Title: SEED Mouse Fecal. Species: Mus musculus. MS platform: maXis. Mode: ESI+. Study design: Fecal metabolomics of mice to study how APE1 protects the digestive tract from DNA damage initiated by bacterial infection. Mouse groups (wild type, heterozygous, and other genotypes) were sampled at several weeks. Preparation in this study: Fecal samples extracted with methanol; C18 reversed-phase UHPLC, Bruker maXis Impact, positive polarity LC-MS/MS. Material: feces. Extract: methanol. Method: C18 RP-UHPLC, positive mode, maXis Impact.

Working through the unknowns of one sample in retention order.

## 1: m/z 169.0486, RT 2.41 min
**W (up to 8%)** 77.0383 [C6H5+ loss of C2H4O4] / 81.0708 / 85.0279 [C4H5O2+ loss of C4H4O2] / 93.0323 [C6H5O+ loss of C2H4O3] / 106.0780 / 112.0119 / 123.0396
**M (8 to 33%)** 65.0385 [C5H5+] / 68.9943 / 84.9595 / 126.0299 [C6H6O3+•] / 141.0537 [C7H9O3+ loss of CO] / 151.0379 [C8H7O3+ loss of H2O]
**S (over 33%)** 111.0073 [C5H3O3+ loss of C3H6O]
[M+H]+ of C8H8O4; best candidate, uncertain: 2,6-Dimethoxyquinone, COC1=CC(=O)C=C(OC)C1=O. Class: Organooxygen compounds.
Chance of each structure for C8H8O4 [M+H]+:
- 2,6-Dimethoxyquinone, COC1=CC(=O)C=C(OC)C1=O 0.58
- 2,5-Dimethoxy-1,4-benzoquinone, COC1=CC(=O)C(OC)=CC1=O 0.14
- 4,5-dimethoxycyclohexa-3,5-diene-1,2-dione, COC1=CC(=O)C(=O)C=C1OC 0.05
- 3,5-dimethoxycyclohexa-3,5-diene-1,2-dione, COC1=CC(=O)C(=O)C(OC)=C1 0.04
- something else 0.19

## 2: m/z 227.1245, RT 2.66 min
**W (up to 8%)** 79.0548 [C6H7+] / 91.0540 [C7H7+] / 95.0846 [C7H11+] / 105.0683 / 107.0486 [C7H7O+] / 109.0626 [C5H10NaO+] / 130.0780 / 163.1133 / 165.0911 / 167.1048 [C10H15O2+ loss of H5NaO2]
**M (8 to 33%)** 95.0489 [C6H7O+] / 123.0796 [C8H11O+] / 167.0678 [C7H12NaO3+ loss of C3H8O]
**S (over 33%)** 227.1255 [C10H20NaO4+ precursor]
Best ion formula, uncertain: C10H20NaO4+. This spectrum alone may not be enough to confirm it.

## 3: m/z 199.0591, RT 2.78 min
**W (up to 8%)** 91.0531 [C7H7+] / 93.0347 / 95.0485 [C6H7O+] / 110.0351 / 121.0270 [C7H5O2+ loss of C2H6O3] / 126.0249 / 156.0390
**M (8 to 33%)** 77.0390 [C6H5+ phenyl] / 97.0288 [C5H5O2+] / 113.0224 [C5H5O3+ loss of C4H6O2] / 141.0185 / 181.0474
**S (over 33%)** 125.0224 [C6H5O3+ loss of C3H6O2] / 140.0461 [C7H8O3+•]
[M+H]+ of C9H10O5, probably Syringic acid, COc1cc(C(=O)O)cc(OC)c1O. Class: Benzene and substituted derivatives.
Chance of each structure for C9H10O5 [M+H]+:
- Syringic acid, COc1cc(C(=O)O)cc(OC)c1O 0.71
- something else 0.29

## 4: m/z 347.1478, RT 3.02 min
**W (up to 8%)** 209.0937 / 223.0733 / 229.0993 [C18H13+] / 237.0897 [C16H13O2+] / 249.0913
**M (8 to 33%)** 183.0797 [C13H11O+] / 212.0775 / 225.0901 [C15H13O2+] / 233.0943 [C17H13O+] / 251.1056 [C17H15O2+ loss of C2H8O4] / 253.0845 [C16H13O3+ loss of C3H10O3] / 257.0964 / 275.1062
**S (over 33%)** 211.0739 [C14H11O2+]
[M+H]+ of C19H22O6; a weak lead is Oc1ccc2cc1-c1cc(ccc1O)CC(O)C(O)CC(O)C(O)C2 or something close to it.
Chance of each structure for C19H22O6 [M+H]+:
- Oc1ccc2cc1-c1cc(ccc1O)CC(O)C(O)CC(O)C(O)C2 0.35
- Oc1ccc2cc1-c1cc(ccc1O)CC(O)C(O)C(O)CC(O)C2 0.11
- something else 0.54

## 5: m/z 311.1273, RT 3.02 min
**W (up to 8%)** 161.0970 / 309.1649
**M (8 to 33%)** 121.0263 / 151.0360 / 165.0670 / 183.0811 / 197.0458 / 209.0950 [C15H13O+] / 212.0768 / 225.0900 [C15H13O2+ loss of C4H6O2] / 249.0882 / 253.0874 / 309.1307
**S (over 33%)** 211.0740 [C14H11O2+]
Best ion formula, uncertain: C19H19O4+.

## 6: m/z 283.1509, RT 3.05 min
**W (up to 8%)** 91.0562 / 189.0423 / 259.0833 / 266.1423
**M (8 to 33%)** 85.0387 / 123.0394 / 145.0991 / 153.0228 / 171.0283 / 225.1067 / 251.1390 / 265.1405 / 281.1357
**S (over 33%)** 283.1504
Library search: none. Formula: undetermined. Neutral losses: H2O to 265.1405.

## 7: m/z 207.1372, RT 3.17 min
**M (8 to 33%)** 67.0535 [C5H7+] / 91.0541 [C7H7+] / 93.0695 [C7H9+] / 107.0853 [C8H11+] / 109.0654 / 115.0533 / 117.0698 [C9H9+ loss of C4H10O2] / 119.0845 [C9H11+ loss of C4H8O2] / 121.0646 [C8H9O+ loss of C5H10O] / 121.1024 / 123.0801 [C8H11O+ loss of C5H8O] / 149.0964
**S (over 33%)** 95.0851 [C7H11+] / 105.0688 [C8H9+]
Likely formula C13H18O2 ([M+H]+, ion C13H19O2+).
Chance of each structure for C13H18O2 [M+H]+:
- 4-Oxo-b-ionone, CC(=O)C=CC1=C(C)C(=O)CCC1(C)C 0.06
- 3,5,5-trimethyl-4-[(E)-3-oxobut-1-enyl]cyclohex-3-en-1-one, CC(=O)C=CC1=C(C)CC(=O)CC1(C)C 0.04
- something else 0.90

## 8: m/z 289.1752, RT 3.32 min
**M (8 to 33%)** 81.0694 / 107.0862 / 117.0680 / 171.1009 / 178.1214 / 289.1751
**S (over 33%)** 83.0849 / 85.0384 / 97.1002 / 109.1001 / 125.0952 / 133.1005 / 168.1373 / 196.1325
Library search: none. Candidate ion formulas, none certain: C13H25N2O5+ 0.31. Small ions: 171.1009 C9H15O3+, 168.1373 C10H18NO+, 125.0952 C8H13O+, 109.1001 C8H13+, 97.1002 C7H13+, 83.0849 C6H11+, 81.0694 C6H9+.

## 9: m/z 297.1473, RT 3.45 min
**M (8 to 33%)** 179.0864 / 195.0789 [C14H11O+] / 197.0930 / 207.0799 [C15H11O+ loss of C4H10O2] / 209.0945 [C15H13O+ loss of C4H8O2] / 213.0890 [C14H13O2+ loss of C5H8O] / 218.0697 / 223.0713 / 235.0761 / 295.1519
**S (over 33%)** 211.0737 [C14H11O2+ loss of C5H10O] / 219.0803 / 225.0891 [C15H13O2+ loss of C4H8O] / 237.0891 [C16H13O2+ loss of C3H8O]
Likely formula C19H20O3 ([M+H]+, ion C19H21O3+).

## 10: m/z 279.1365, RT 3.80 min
**M (8 to 33%)** 181.0640 [C13H9O+ loss of C6H10O] / 191.0830 / 205.0648 / 205.1008 [C16H13+ loss of C3H6O2] / 220.0869 [C16H12O+•] / 251.1034
**S (over 33%)** 211.0739 [C14H11O2+ loss of C5H8] / 219.0798 [C16H11O+ loss of C3H8O] / 223.0754 / 233.0951 [C17H13O+ loss of C2H6O] / 237.0900 [C16H13O2+ loss of C3H6] / 238.0955 / 261.1270 / 279.1371 [C19H19O2+ precursor]
Likely formula C19H18O2 ([M+H]+, ion C19H19O2+).

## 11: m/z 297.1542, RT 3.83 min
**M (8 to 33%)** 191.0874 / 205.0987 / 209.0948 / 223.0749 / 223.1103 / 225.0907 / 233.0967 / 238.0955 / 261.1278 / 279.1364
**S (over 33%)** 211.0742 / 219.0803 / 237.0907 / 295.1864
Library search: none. Formula: undetermined.

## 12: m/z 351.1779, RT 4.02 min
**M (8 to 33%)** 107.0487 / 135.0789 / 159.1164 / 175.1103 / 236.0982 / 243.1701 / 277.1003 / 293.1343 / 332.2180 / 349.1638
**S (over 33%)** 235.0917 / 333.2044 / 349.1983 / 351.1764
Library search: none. Formula: undetermined. Small ions: 107.0487 C7H7O+.

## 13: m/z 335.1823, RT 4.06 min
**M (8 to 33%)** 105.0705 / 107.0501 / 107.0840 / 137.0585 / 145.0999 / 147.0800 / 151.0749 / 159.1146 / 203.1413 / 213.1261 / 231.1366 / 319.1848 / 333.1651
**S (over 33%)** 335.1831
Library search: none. Formula: undetermined. Small ions: 151.0749 C9H11O2+.

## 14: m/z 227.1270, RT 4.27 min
**M (8 to 33%)** 81.0697 [C6H9+] / 121.1004
**S (over 33%)** 79.0541 [C6H7+] / 91.0535 [C7H7+] / 93.0694 [C7H9+] / 95.0852 [C7H11+] / 105.0696 [C8H9+] / 107.0490 [C7H7O+] / 107.0848 [C8H11+] / 117.0693 [C9H9+] / 119.0851 [C9H11+] / 135.1153 [C10H15+ loss of C2H4O4] / 145.0999 / 163.1107 [C11H15O+ loss of CH2O2 + H2O]
Likely formula C12H18O4 ([M+H]+, ion C12H19O4+).

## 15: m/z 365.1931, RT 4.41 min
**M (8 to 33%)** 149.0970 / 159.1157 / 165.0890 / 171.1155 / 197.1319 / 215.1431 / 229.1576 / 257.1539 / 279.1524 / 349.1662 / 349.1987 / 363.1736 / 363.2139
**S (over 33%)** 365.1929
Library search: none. Formula: undetermined. Small ions: 171.1155 C13H15+, 159.1157 C12H15+.

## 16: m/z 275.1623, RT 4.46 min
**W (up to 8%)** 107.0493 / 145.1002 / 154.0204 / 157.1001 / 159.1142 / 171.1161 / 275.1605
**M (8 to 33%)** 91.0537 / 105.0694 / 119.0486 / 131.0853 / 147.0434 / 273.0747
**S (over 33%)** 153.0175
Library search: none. Formula: undetermined. Small ions: 157.1001 C12H13+, 105.0694 C8H9+, 91.0537 C7H7+.

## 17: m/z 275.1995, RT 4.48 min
**M (8 to 33%)** 91.0551 / 93.0699 [C7H9+] / 105.0692 [C8H9+] / 119.0486 [C8H7O+] / 119.0842 [C9H11+] / 131.0846 [C10H11+] / 133.1011 / 145.1003 / 147.1164 [C11H15+] / 154.0212 / 157.1003 [C12H13+] / 159.1155 [C12H15+]
**S (over 33%)** 147.0442 [C9H7O2+] / 153.0187
Ion formula C18H27O2+; adduct and structure open.
Chance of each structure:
- Nandrolone, CC12CCC3C4CCC(=O)C=C4CCC3C1CCC2O as [M+H]+ 0.07
- FA 18:4+1O, CCC=CCC1C(=O)C=CC1CCCCCCCC(=O)O as [M+H-H2O]+ 0.03
- something else 0.90

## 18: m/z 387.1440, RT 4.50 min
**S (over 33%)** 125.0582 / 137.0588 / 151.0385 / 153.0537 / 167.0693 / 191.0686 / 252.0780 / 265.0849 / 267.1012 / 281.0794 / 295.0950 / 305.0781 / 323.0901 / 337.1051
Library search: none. Formula: undetermined. Small ions: 167.0693 C9H11O3+, 153.0537 C8H9O3+, 137.0588 C8H9O2+.

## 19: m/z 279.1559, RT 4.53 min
**W (up to 8%)** 81.0695 [C6H9+] / 107.0854 [C8H11+] / 135.1133 / 173.1302
**M (8 to 33%)** 79.0540 [C6H7+] / 91.0537 [C7H7+] / 93.0687 [C7H9+] / 95.0863 / 105.0703 / 121.1003 / 131.0850 [C10H11+] / 145.0981 / 159.1159 [C12H15+]
**S (over 33%)** 279.1555 [C14H24NaO4+ precursor]
Best ion formula, uncertain: C14H24NaO4+. This spectrum alone may not be enough to confirm it.

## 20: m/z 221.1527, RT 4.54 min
**M (8 to 33%)** 79.0544 [C6H7+] / 93.0702 [C7H9+] / 95.0838 / 107.0853 [C8H11+] / 117.0691 [C9H9+] / 123.0788 [C8H11O+ loss of C6H10O] / 129.0693 / 133.1014 / 159.1145 / 175.1472 [C13H19+ loss of CH2O2]
**S (over 33%)** 91.0540 [C7H7+] / 105.0692 [C8H9+] / 119.0845 [C9H11+] / 161.1312 [C12H17+ loss of C2H4O2]
Likely formula C14H20O2 ([M+H]+, ion C14H21O2+).
Chance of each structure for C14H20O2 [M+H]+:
- C=C1CCC=C(C)CCC2CC(=O)OCC12 0.11
- C=C1CCCC2(C)CC3OC(=O)CC3CC12 0.06
- something else 0.83

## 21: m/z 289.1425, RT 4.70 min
**W (up to 8%)** 105.0686 [C8H9+] / 121.0280 [C7H5O2+] / 131.0848 [C10H11+] / 133.0641 [C9H9O+] / 145.0639 [C10H9O+] / 147.0792 [C10H11O+] / 159.0802 [C11H11O+] / 188.0773 / 243.1365 [C16H19O2+ loss of CH2O2] / 289.1412 [C17H21O4+ precursor]
**M (8 to 33%)** 162.0619 / 173.0587 [C11H9O2+]
**S (over 33%)** 161.0587 [C10H9O2+] / 187.0740 [C12H11O2+]
[M+H]+ of C17H20O4; best candidate, uncertain: CC1(C(=O)O)CCCC2(C)c3ccc(O)cc3C(=O)CC12. Class: Prenol lipids.
Chance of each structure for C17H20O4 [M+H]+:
- CC1(C(=O)O)CCCC2(C)c3ccc(O)cc3C(=O)CC12 0.62
- CC1(C(=O)O)CCCC2(C)c3cc(O)ccc3C(=O)CC12 (in silico) 0.03
- something else 0.35

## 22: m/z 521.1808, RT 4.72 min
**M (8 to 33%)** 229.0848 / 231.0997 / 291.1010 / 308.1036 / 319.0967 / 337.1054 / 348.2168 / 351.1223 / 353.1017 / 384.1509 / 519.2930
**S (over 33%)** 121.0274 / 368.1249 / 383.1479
Ion formula C29H29O9+; adduct and structure open.

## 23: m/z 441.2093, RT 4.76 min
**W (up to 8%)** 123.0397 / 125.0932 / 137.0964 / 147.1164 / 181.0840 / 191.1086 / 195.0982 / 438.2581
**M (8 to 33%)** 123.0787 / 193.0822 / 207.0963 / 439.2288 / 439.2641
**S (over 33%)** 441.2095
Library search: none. Formula: undetermined. Small ions: 147.1164 C11H15+.

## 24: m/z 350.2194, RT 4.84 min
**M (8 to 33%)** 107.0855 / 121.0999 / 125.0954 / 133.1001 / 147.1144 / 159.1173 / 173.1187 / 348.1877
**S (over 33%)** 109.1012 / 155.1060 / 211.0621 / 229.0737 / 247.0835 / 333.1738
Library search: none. Formula: undetermined. Small ions: 155.1060 C9H15O2+, 125.0954 C8H13O+.

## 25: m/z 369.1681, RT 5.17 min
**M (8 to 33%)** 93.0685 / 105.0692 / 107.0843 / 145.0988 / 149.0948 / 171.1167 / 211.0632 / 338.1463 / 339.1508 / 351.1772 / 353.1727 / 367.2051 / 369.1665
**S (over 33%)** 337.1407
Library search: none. Formula: undetermined. Neutral losses: CH4O to 337.1407. Small ions: 149.0948 C10H13O+, 105.0692 C8H9+.

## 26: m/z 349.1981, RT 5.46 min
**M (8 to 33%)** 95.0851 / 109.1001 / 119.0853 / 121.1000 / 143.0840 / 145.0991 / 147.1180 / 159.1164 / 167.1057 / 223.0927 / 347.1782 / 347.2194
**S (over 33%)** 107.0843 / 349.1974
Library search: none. Formula: undetermined. Small ions: 167.1057 C10H15O2+, 159.1164 C12H15+, 119.0853 C9H11+, 109.1001 C8H13+, 95.0851 C7H11+.

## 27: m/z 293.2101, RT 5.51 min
**S (over 33%)** 79.0542 [C6H7+] / 81.0700 [C6H9+] / 91.0538 [C7H7+] / 93.0696 [C7H9+] / 95.0488 [C6H7O+] / 95.0849 [C7H11+] / 105.0689 [C8H9+] / 107.0484 [C7H7O+] / 107.0846 [C8H11+] / 133.1002 / 137.0960 [C9H13O+] / 145.1010 / 149.0942 / 151.1107 [C10H15O+]
Likely formula C18H28O3 ([M+H]+, ion C18H29O3+).

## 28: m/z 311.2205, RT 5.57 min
**S (over 33%)** 79.0537 [C6H7+] / 81.0695 [C6H9+] / 83.0854 [C6H11+] / 91.0538 [C7H7+] / 93.0700 [C7H9+] / 95.0850 [C7H11+] / 105.0695 [C8H9+] / 107.0850 [C8H11+] / 133.1004 / 135.1164 [C10H15+] / 145.1009 / 159.1157 [C12H15+] / 161.0957 [C11H13O+] / 275.2001
Likely formula C18H30O4 ([M+H]+, ion C18H31O4+).

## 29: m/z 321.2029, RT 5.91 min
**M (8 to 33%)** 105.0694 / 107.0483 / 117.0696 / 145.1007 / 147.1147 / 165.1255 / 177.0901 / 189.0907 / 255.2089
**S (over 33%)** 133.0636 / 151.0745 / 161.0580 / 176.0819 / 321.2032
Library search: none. Formula: undetermined. Small ions: 133.0636 C9H9O+, 117.0696 C9H9+, 107.0483 C7H7O+, 105.0694 C8H9+.
